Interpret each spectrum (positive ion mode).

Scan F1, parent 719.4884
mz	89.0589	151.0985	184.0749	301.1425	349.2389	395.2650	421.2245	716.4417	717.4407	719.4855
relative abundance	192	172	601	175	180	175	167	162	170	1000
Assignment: By mass alone: 89.0589 C4H9O2+. Retention 446 s.

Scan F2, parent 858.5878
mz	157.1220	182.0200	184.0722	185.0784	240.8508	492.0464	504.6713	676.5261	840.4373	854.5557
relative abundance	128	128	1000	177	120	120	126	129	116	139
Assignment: Tentative composition C46H85NO11P+. A better scan would help confirm this. Retention 535 s.

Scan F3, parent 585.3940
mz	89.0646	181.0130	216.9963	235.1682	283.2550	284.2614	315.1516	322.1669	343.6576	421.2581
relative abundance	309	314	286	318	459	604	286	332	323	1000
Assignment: Unassigned. Retention 535 s.

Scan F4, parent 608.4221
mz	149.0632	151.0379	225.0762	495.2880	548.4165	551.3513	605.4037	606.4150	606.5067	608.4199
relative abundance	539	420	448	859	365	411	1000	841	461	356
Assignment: Unknown. Retention 628 s.

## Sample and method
Source: Mus musculus
MS platform: maXis
Study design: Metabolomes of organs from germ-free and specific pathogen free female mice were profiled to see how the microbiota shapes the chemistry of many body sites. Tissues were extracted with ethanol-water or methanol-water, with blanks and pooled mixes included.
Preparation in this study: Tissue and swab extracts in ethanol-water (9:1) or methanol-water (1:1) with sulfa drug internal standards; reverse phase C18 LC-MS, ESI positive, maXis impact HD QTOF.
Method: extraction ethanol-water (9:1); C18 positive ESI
Sex: female
Genotype: germ free
Health: healthy
Extract: ethanol-water (9:1)
Dataset: 3D Germ Free and Specific Pathogen Free Mice
Keywords: mouse
MassIVE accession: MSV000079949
